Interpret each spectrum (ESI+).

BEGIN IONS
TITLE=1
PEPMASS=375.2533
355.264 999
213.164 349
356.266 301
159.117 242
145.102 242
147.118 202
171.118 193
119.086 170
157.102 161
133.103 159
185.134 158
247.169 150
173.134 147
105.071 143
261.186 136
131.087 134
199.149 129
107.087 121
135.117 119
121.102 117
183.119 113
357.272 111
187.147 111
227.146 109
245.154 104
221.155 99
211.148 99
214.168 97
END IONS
The ion is C23H35O4+. Likely class: Steroids and steroid derivatives. (p = 0.97). Eluted at 272 s.
Structure candidates, most likely first: CC(CC(=O)O)C1C(O)CC2C3C(O)CC4CC(O)CCC4(C)C3CC(O)C21C as [M+H-2H2O]+ (in silico): 0.08; CC(CC(=O)O)C1CCC2C3C(O)CC4CC(=O)CCC4(C)C3CC(O)C12C as [M+H-H2O]+: 0.07; CC(CC(=O)O)C1CCC2C3C(O)CC4CC(O)CC(O)C4(C)C3CC(O)C12C as [M+H-2H2O]+ (in silico): 0.06; other: 0.79
Peak assignments: 105.071 = C8H9+; 119.086 = C9H11+; 121.102 = C9H13+; 131.087 = C10H11+; 135.117 = C10H15+; 145.102 = C11H13+; 147.118 = C11H15+; 157.102 = C12H13+; 159.117 = C12H15+; 171.118 = C13H15+; 173.134 = C13H17+; 183.119 = C14H15+; 185.134 = C14H17+; 199.149 = C15H19+; 221.155 = C14H21O2+; 245.154 = C16H21O2+; 261.186 = C17H25O2+

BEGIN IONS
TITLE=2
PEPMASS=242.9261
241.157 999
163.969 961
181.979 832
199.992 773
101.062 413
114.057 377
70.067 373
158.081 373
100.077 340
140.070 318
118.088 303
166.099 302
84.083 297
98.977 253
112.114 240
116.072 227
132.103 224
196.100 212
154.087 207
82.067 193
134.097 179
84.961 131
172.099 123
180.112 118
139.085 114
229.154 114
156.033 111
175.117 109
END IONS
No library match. No formula scored well. Eluted at 15 s.

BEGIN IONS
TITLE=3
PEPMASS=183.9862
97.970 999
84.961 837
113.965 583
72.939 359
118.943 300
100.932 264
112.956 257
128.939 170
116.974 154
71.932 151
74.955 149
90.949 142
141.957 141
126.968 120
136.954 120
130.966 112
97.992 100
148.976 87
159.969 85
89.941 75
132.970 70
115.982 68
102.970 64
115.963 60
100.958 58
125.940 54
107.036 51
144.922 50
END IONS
Reads as inorganic or metal-containing ion. (p = 0.65). Eluted at 751 s.

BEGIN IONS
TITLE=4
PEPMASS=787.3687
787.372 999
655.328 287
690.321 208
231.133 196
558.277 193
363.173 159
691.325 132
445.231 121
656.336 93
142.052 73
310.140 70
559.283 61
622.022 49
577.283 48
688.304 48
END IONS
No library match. No formula scored well. Losses from the precursor: C5H8O4 to 655.328. By mass alone: 142.052 C6H8NO3+. Eluted at 45 s.

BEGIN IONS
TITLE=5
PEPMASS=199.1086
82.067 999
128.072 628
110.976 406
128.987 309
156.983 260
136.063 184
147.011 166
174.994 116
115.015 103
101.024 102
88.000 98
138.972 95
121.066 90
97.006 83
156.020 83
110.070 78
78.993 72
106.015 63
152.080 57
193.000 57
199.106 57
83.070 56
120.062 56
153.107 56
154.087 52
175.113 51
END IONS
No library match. No formula scored well. By mass alone: 128.072 C6H10NO2+, 121.066 C8H9O+, 101.024 C4H5O3+. Eluted at 20 s.

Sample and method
Organism: Acinonyx jubatus
Instrument: maXis
Study: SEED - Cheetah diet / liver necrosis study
Tags: cheetah, liver, diet, food, fecal
Repository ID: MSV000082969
